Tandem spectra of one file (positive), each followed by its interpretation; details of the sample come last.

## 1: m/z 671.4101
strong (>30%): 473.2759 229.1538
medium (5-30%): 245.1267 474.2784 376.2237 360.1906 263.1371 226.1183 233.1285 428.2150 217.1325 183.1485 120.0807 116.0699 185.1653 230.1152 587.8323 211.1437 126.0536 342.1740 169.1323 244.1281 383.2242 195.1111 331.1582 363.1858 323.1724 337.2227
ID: Tentatively CC(C)CC(NC(=O)C(Cc1ccccc1)NC(=O)C1CCCN1C(=O)C1CCCN1C(=O)C(NC(=O)C(N)C(C)C)C(C)C)C(=O)O or a related isomer (C35H54N6O7, [M+H]+). RT 4.9 min.
Chance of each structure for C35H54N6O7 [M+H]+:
- CC(C)CC(NC(=O)C(Cc1ccccc1)NC(=O)C1CCCN1C(=O)C1CCCN1C(=O)C(NC(=O)C(N)C(C)C)C(C)C)C(=O)O, p=0.13
- CC(C)CC(NC(=O)C1CCCN1C(=O)C(Cc1ccccc1)NC(=O)C1CCCN1C(=O)C(NC(=O)C(N)C(C)C)C(C)C)C(=O)O (in silico), p=0.05
- none of these, p=0.82
Annotated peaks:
- 116.0699 = C5H10NO2+
- 120.0807 = C8H10N+
- 126.0536 = C6H8NO2+
- 169.1323 = C9H17N2O+
- 183.1485 = C10H19N2O+
- 185.1653 = C10H21N2O+
- 195.1111 = C10H15N2O2+
- 211.1437 = C11H19N2O2+
- 217.1325 = C13H17N2O+
- 226.1183 = C10H16N3O3+
- 229.1538 = C11H21N2O3+
- 233.1285 = C13H17N2O2+
- 244.1281 = C10H18N3O4+
- 245.1267 = C14H17N2O2+
- 263.1371 = C14H19N2O3+
- 331.1582 = C13H23N4O6+
- 342.1740 = C14H24N5O5+
- 360.1906 = C19H26N3O4+
- 473.2759 = C25H37N4O5+

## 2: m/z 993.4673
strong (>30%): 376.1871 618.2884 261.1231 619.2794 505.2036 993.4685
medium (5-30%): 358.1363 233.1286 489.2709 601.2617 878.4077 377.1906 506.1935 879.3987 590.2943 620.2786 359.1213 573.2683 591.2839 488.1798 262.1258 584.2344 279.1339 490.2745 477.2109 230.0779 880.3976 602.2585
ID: Ion C47H65N10O14+, likely [M+H]+ of C47H64N10O14; structure open. RT 4.6 min.
Annotated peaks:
- 233.1286 = C13H17N2O2+
- 993.4685 = precursor

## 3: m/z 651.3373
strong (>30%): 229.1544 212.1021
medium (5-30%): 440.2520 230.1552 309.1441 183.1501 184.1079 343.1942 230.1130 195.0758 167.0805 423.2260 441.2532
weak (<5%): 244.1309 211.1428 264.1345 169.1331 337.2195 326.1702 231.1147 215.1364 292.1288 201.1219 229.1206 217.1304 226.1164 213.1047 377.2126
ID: Ion C30H47N6O10+, likely [M+H]+ of C30H46N6O10; structure open. This scan alone may not settle the call. RT 4.8 min.
Annotated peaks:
- 167.0805 = C8H11N2O2+
- 169.1331 = C9H17N2O+
- 184.1079 = C8H14N3O2+
- 195.0758 = C9H11N2O3+
- 211.1428 = C11H19N2O2+
- 212.1021 = C9H14N3O3+
- 229.1544 = C11H21N2O3+
- 230.1130 = C9H16N3O4+
- 244.1309 = C15H18NO2+
- 423.2260 = C25H31N2O4+

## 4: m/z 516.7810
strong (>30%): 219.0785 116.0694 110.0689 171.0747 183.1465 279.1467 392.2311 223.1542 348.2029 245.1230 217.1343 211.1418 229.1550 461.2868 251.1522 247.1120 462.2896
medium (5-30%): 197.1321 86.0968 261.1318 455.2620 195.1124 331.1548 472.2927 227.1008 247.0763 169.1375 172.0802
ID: Fragments with one fitting formula: 116.0694 C5H10NO2+, 86.0968 C5H12N+. RT 5.1 min.

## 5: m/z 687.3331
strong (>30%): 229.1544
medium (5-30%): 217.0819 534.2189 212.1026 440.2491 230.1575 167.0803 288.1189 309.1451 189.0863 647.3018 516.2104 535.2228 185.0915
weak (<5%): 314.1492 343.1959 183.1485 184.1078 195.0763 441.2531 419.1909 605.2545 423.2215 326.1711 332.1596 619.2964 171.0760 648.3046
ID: No confident match or formula. RT 4.7 min.

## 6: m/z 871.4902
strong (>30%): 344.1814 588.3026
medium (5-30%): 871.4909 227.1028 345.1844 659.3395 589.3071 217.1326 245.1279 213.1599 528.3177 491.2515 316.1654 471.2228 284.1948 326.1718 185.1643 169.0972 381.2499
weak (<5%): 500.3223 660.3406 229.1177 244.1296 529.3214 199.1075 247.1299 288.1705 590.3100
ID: Ion C43H67N8O11+, likely [M+H]+ of C43H66N8O11; structure open. RT 4.8 min.
Annotated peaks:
- 169.0972 = C8H13N2O2+
- 185.1643 = C10H21N2O+
- 213.1599 = C11H21N2O2+
- 217.1326 = C13H17N2O+
- 245.1279 = C14H17N2O2+
- 284.1948 = C14H26N3O3+
- 871.4909 = precursor

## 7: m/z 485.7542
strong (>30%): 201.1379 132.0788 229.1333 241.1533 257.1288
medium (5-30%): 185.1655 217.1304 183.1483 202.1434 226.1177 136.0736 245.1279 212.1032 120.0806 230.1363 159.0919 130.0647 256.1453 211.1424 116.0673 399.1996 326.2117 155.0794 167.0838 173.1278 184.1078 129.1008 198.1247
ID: Fragments with one fitting formula: 130.0647 C9H8N+, 120.0806 C8H10N+. RT 4.6 min.

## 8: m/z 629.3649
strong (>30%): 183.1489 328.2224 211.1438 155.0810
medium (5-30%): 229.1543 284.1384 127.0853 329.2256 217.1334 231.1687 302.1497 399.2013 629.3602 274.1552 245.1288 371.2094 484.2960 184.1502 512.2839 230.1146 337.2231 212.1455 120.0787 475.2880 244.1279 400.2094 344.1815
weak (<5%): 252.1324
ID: Tentatively CCC(C)C(NC(=O)C1CCCN1C(=O)C(Cc1ccccc1)NC(=O)C1CCCN1C(=O)CN)C(=O)NC(C(=O)O)C(C)C or a related isomer (C32H48N6O7, [M+H]+). Likely class: Polypeptides. RT 4.7 min.
Chance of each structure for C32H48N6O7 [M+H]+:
- CCC(C)C(NC(=O)C1CCCN1C(=O)C(Cc1ccccc1)NC(=O)C1CCCN1C(=O)CN)C(=O)NC(C(=O)O)C(C)C, p=0.42
- CC(C)CC(NC(=O)C1CCCN1C(=O)C(Cc1ccccc1)NC(=O)C1CCCN1C(=O)CN)C(=O)NC(C(=O)O)C(C)C (in silico), p=0.07
- none of these, p=0.51
Annotated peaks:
- 127.0853 = C6H11N2O+
- 155.0810 = C7H11N2O2+
- 183.1489 = C10H19N2O+
- 211.1438 = C11H19N2O2+
- 217.1334 = C13H17N2O+
- 229.1543 = C11H21N2O3+
- 231.1687 = C11H23N2O3+
- 244.1279 = C10H18N3O4+
- 245.1288 = C14H17N2O2+
- 252.1324 = C12H18N3O3+
- 284.1384 = C16H18N3O2+
- 302.1497 = C16H20N3O3+
- 328.2224 = C16H30N3O4+
- 371.2094 = C20H27N4O3+
- 399.2013 = C21H27N4O4+
- 512.2839 = C27H38N5O5+
- 629.3602 = precursor

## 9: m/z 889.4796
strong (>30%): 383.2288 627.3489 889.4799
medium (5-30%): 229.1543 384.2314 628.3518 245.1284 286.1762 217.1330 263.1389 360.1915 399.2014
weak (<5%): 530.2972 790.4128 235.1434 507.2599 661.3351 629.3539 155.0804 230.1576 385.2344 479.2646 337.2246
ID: Tentatively CCC(C)C(NC(=O)C1CCCN1C(=O)CNC(=O)C1CCCN1C(=O)C(Cc1ccccc1)NC(=O)C1CCCN1C(=O)C(Cc1ccc(O)cc1)NC(=O)C(N)C(C)C)C(=O)O or a related isomer (C46H64N8O10, [M+H]+). Likely class: Carboxylic acids and derivatives. RT 4.9 min.
Chance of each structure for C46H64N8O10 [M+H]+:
- CCC(C)C(NC(=O)C1CCCN1C(=O)CNC(=O)C1CCCN1C(=O)C(Cc1ccccc1)NC(=O)C1CCCN1C(=O)C(Cc1ccc(O)cc1)NC(=O)C(N)C(C)C)C(=O)O, p=0.38
- none of these, p=0.62
Annotated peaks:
- 217.1330 = C13H17N2O+
- 229.1543 = C11H21N2O3+
- 263.1389 = C14H19N2O3+
- 889.4799 = precursor

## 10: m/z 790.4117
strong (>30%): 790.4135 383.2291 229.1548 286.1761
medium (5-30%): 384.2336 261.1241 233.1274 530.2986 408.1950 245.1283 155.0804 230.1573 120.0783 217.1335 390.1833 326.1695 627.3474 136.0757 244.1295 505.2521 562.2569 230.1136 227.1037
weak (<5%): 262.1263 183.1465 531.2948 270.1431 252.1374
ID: Likely CCC(C)C(NC(=O)C1CCCN1C(=O)CNC(=O)C1CCCN1C(=O)C(Cc1ccccc1)NC(=O)C1CCCN1C(=O)C(N)Cc1ccc(O)cc1)C(=O)O or a close isomer (C41H55N7O9, [M+H]+). RT 4.8 min.
Chance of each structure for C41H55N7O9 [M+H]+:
- CCC(C)C(NC(=O)C1CCCN1C(=O)CNC(=O)C1CCCN1C(=O)C(Cc1ccccc1)NC(=O)C1CCCN1C(=O)C(N)Cc1ccc(O)cc1)C(=O)O, p=0.71
- none of these, p=0.29
Annotated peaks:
- 136.0757 = C8H10NO+
- 155.0804 = C7H11N2O2+
- 217.1335 = C13H17N2O+
- 229.1548 = C11H21N2O3+
- 233.1274 = C13H17N2O2+
- 245.1283 = C14H17N2O2+
- 252.1374 = C17H18NO+
- 790.4135 = precursor

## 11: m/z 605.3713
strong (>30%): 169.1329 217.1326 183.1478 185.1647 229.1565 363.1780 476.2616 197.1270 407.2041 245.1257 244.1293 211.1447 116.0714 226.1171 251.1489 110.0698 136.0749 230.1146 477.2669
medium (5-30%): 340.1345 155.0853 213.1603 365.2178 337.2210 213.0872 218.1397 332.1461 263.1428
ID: Fragments with one fitting formula: 155.0853 C12H11+, 116.0714 C5H10NO2+. RT 4.7 min.

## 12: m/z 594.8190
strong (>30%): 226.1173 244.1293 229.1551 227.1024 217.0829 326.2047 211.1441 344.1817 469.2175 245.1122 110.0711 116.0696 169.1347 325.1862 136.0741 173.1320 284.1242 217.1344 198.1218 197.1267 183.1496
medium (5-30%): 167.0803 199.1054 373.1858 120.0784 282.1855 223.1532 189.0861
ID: Fragments with one fitting formula: 173.1320 C13H17+, 116.0696 C5H10NO2+. RT 4.9 min.

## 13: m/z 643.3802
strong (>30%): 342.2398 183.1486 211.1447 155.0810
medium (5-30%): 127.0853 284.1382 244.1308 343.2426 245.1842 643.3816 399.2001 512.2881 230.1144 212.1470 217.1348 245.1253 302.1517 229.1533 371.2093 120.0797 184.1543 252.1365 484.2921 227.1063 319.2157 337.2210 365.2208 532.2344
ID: Tentatively CCC(C)C(NC(=O)C1CCCN1C(=O)C(Cc1ccccc1)NC(=O)C1CCCN1C(=O)CN)C(=O)NC(CC(C)C)C(=O)O or a related isomer (C33H50N6O7, [M+H]+). Likely class: Polypeptides. RT 5.0 min.
Chance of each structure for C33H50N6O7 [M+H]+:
- CCC(C)C(NC(=O)C(NC(=O)C1CCCN1C(=O)C(Cc1ccccc1)NC(=O)C1CCCN1C(=O)CN)C(C)CC)C(=O)O, p=0.09
- CCC(C)C(NC(=O)C1CCCN1C(=O)C(Cc1ccccc1)NC(=O)C1CCCN1C(=O)CN)C(=O)NC(CC(C)C)C(=O)O, p=0.03
- none of these, p=0.88
Annotated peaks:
- 120.0797 = C8H10N+
- 127.0853 = C6H11N2O+
- 155.0810 = C7H11N2O2+
- 183.1486 = C10H19N2O+
- 211.1447 = C11H19N2O2+
- 227.1063 = C15H15O2+
- 229.1533 = C11H21N2O3+
- 245.1842 = C12H25N2O3+
- 252.1365 = C17H18NO+
- 284.1382 = C16H18N3O2+
- 302.1517 = C21H20NO+
- 319.2157 = C22H27N2+
- 365.2208 = C23H29N2O2+
- 371.2093 = C20H27N4O3+
- 643.3816 = precursor

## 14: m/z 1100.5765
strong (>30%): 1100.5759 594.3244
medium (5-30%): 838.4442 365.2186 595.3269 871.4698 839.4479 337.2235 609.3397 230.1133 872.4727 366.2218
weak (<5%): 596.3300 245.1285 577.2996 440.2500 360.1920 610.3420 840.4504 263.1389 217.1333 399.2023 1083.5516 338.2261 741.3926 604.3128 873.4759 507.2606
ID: The ion is C55H78N11O13+. Likely class: Carboxylic acids and derivatives. RT 4.6 min.
Annotated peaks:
- 263.1389 = C14H19N2O3+
- 1100.5759 = precursor

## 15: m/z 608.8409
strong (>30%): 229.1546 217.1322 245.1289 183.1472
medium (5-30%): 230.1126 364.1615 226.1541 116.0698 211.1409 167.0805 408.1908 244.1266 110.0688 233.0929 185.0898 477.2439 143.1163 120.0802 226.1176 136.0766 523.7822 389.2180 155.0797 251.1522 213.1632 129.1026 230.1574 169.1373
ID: Fragments with one fitting formula: 129.1026 C6H13N2O+, 120.0802 C8H10N+, 116.0698 C5H10NO2+. RT 4.8 min.

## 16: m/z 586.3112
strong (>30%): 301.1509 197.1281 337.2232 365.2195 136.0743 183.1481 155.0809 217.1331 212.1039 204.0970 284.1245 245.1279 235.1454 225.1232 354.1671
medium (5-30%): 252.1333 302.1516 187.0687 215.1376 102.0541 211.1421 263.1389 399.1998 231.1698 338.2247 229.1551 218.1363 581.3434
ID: Tentative composition C26H44N5O10+. The call may need more than this one scan. RT 4.7 min.
Annotated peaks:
- 102.0541 = C4H8NO2+
- 136.0743 = C8H10NO+
- 155.0809 = C7H11N2O2+
- 183.1481 = C10H19N2O+
- 197.1281 = C10H17N2O2+
- 204.0970 = C7H14N3O4+
- 211.1421 = C11H19N2O2+
- 215.1376 = C10H19N2O3+
- 217.1331 = C13H17N2O+
- 225.1232 = C11H17N2O3+
- 229.1551 = C11H21N2O3+
- 231.1698 = C11H23N2O3+
- 235.1454 = C18H19+
- 245.1279 = C14H17N2O2+
- 252.1333 = C12H18N3O3+
- 263.1389 = C14H19N2O3+
- 354.1671 = C16H24N3O6+
- 399.1998 = C20H31O8+

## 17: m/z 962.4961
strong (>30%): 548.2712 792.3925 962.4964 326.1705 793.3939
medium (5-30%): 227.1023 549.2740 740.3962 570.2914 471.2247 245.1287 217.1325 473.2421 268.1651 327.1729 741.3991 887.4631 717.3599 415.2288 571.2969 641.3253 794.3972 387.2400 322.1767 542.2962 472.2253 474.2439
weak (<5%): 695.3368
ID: Ion C48H68N9O12+, likely [M+H]+ of C48H67N9O12; structure open. Likely class: Carboxylic acids and derivatives. RT 5.0 min.
Chance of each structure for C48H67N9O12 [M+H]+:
- CC(NC(=O)C(N)C(C)C)C(=O)N1CCCC1C(=O)NC(Cc1ccccc1)C(=O)N1CCCC1C(=O)NC(CCC(=O)O)C(=O)NC(C(=O)NC(Cc1ccccc1)C(=O)NCC(=O)O)C(C)C (in silico), p=0.14
- none of these, p=0.86
Annotated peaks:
- 217.1325 = C13H17N2O+
- 268.1651 = C13H22N3O3+
- 887.4631 = C46H63N8O10+
- 962.4964 = precursor

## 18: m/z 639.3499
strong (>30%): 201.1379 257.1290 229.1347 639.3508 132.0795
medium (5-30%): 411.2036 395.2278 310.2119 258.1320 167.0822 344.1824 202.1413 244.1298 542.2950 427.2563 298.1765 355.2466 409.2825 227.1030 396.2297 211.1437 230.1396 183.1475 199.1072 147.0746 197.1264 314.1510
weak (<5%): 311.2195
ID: Ion C33H47N6O7+, likely [M+H]+ of C33H46N6O7; structure open. RT 4.6 min.
Annotated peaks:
- 132.0795 = C9H10N+
- 167.0822 = C8H11N2O2+
- 183.1475 = C10H19N2O+
- 199.1072 = C9H15N2O3+
- 201.1379 = C13H17N2+
- 211.1437 = C11H19N2O2+
- 257.1290 = C15H17N2O2+
- 310.2119 = C16H28N3O3+
- 411.2036 = C22H27N4O4+
- 542.2950 = C28H40N5O6+
- 639.3508 = precursor

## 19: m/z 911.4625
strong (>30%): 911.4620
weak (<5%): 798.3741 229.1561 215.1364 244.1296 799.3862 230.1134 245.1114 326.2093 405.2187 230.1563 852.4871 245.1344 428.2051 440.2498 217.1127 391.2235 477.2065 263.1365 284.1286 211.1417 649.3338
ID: Ion C46H64N8NaO10+, likely [M+Na]+ of C46H64N8O10; structure open. Another ion of the same compound would help confirm this. RT 5.0 min.

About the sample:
Organism: Staphylococcus aureus
Mass spectrometer: impact
Strain: D712
Time: 2.25 h
Medium: CA-MHB
Method: positive polarity, MS2
Title: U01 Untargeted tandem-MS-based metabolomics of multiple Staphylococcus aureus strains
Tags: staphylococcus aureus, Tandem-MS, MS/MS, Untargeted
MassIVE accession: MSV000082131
